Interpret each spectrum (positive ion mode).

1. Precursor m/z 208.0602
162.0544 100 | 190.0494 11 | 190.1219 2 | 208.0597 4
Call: C10H10NO4+; most likely C10H9NO4 as [M+H]+. No structure assigned. Confidence 0.73. Observed at 2.7 min.
Peak assignments: 208.0597: C10H10NO4+ (precursor); 190.0494: C10H8NO3+ loss of H2O; 162.0544: C9H8NO2+ loss of CH2O2
Possible structures for C10H9NO4 [M+H]+ (probability): 0.14 6,8-dihydroxy-3,4-dihydroisoquinoline-3-carboxylic acid, O=C(O)C1Cc2cc(O)cc(O)c2C=N1; 0.08 JS-1, O=C(O)C1Cc2cc(O)c(O)cc2C=N1; 0.06 2-methyl-5,6-dioxo-1,3-dihydroindole-2-carboxylic acid, CC1(C(=O)O)CC2=CC(=O)C(=O)C=C2N1; 0.72 other

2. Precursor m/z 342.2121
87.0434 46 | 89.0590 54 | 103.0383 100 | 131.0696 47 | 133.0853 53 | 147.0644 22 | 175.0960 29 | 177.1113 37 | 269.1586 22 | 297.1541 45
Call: [M+NH4]+ of C14H28O8; a weak lead is CCOC(=O)COCCOCCOCCOCCOCCO or something close to it. Confidence 0.51. Observed at 2.7 min.
Peak assignments: 269.1586: C11H25O7+ loss of C3H7NO; 177.1113: C8H17O4+ loss of C6H15NO4; 175.0960: C8H15O4+ loss of C6H17NO4; 147.0644: C6H11O4+ loss of C8H21NO4; 133.0853: C6H13O3+; 131.0696: C6H11O3+; 103.0383: C4H7O3+; 89.0590: C4H9O2+; 87.0434: C4H7O2+
Possible structures for C14H28O8 [M+NH4]+ (probability): 0.42 CCOC(=O)COCCOCCOCCOCCOCCO; 0.58 other

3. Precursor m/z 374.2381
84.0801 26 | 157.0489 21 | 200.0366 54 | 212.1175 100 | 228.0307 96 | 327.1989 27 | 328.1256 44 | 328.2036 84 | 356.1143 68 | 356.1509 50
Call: The ion is C15H36NO9+. A better scan would help confirm this. Observed at 2.7 min.

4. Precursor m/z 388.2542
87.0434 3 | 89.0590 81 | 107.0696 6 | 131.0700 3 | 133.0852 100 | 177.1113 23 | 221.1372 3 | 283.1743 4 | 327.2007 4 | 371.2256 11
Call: [M+NH4]+ of C16H34O9, probably Octaethylene glycol, OCCOCCOCCOCCOCCOCCOCCOCCO. Confidence 0.89. Observed at 2.8 min.
Peak assignments: 371.2256: C16H35O9+ loss of NH3; 177.1113: C8H17O4+; 133.0852: C6H13O3+; 107.0696: C4H11O3+; 89.0590: C4H9O2+
Possible structures for C16H34O9 [M+NH4]+ (probability): 0.89 Octaethylene glycol, OCCOCCOCCOCCOCCOCCOCCOCCO; 0.11 other

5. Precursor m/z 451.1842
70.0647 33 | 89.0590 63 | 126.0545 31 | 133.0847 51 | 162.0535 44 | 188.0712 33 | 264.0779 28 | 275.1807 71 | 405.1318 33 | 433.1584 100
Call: Small ions: 126.0545 C6H8NO2+, 89.0590 C4H9O2+, 70.0647 C4H8N+. Observed at 2.8 min.

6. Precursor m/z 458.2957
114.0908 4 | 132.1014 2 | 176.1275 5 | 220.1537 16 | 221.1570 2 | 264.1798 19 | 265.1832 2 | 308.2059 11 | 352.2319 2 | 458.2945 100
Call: C20H44NO10+; most likely C20H43NO10 as [M+H]+. No structure assigned. Confidence 0.80. Observed at 2.8 min.
Peak assignments: 458.2945: C20H44NO10+ (precursor); 352.2319: C16H34NO7+ loss of C4H10O3; 308.2059: C14H30NO6+ loss of C6H14O4; 264.1798: C12H26NO5+ loss of C8H18O5; 220.1537: C10H22NO4+; 176.1275: C8H18NO3+; 132.1014: C6H14NO2+; 114.0908: C6H12NO+
Possible structures for C20H43NO10 [M+H]+ (probability): 0.26 OCCOCCOCCOCCNCCOCCOCCOCCOCCOCCO; 0.03 OCCOCCOCCOCCN(CCOCCOCCO)CCOCCOCCO (in silico); 0.03 OCCOCCOCCOCCN(CCOCCO)CCOCCOCCOCCO (in silico); 0.68 other

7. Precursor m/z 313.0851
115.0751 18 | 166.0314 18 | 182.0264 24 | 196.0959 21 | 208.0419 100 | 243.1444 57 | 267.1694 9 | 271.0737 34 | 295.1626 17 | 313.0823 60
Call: [M+H]+ of C13H16N2O5S; best candidate, uncertain: Acetaminophen mercapturate, CC(=O)Nc1ccc(O)c(SCC(NC(C)=O)C(=O)O)c1. A better scan would help confirm this. Confidence 0.68. Observed at 2.7 min.
Peak assignments: 313.0823: C13H17N2O5S+ (precursor); 271.0737: C11H15N2O4S+ loss of C2H2O; 208.0419: C10H10NO2S+ loss of C3H7NO3; 196.0959: C10H14NO3+ loss of C3H3NO2S; 182.0264: C8H8NO2S+ loss of C5H9NO3; 166.0314: C8H8NOS+ loss of C5H9NO4; 115.0751: C6H11O2+ loss of C7H6N2O3S
Possible structures for C13H16N2O5S [M+H]+ (probability): 0.68 Acetaminophen mercapturate, CC(=O)Nc1ccc(O)c(SCC(NC(C)=O)C(=O)O)c1; 0.32 other

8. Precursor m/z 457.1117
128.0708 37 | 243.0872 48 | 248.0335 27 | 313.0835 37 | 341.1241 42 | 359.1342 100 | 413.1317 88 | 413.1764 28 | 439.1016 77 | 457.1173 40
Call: [M+H]+ of C17H21N4O9P; probably flavin mononucleotide, Cc1cc2nc3c(O)nc(=O)nc-3n(CC(O)C(O)C(O)COP(=O)(O)O)c2cc1C or a near isomer. Confidence 0.89. Observed at 2.8 min.
Peak assignments: 359.1342: C17H19N4O5+ loss of H3PO4; 341.1241: C15H22N2O5P+ loss of C2N2O4; 128.0708: C6H10NO2+
Possible structures for C17H21N4O9P [M+H]+ (probability): 0.45 flavin mononucleotide, Cc1cc2nc3c(O)nc(=O)nc-3n(CC(O)C(O)C(O)COP(=O)(O)O)c2cc1C; 0.07 Cc1ccc2c(nc3c(=O)[nH]c(=O)nc-3n2CC(O)C(O)C(O)COP(=O)(O)O)c1C; 0.04 Cc1cc2nc3c(=O)[nH]c(=O)nc-3n(CC(O)C(OP(=O)(O)O)C(O)CO)c2cc1C; 0.04 Cc1cc2nc3c(=O)[nH]c(=O)nc-3n(CC(O)C(O)C(CO)OP(=O)(O)O)c2cc1C; 0.40 other

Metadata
Source given for the study: environmental samples
Acquired on: LTQ Orbitrap Elite
Sample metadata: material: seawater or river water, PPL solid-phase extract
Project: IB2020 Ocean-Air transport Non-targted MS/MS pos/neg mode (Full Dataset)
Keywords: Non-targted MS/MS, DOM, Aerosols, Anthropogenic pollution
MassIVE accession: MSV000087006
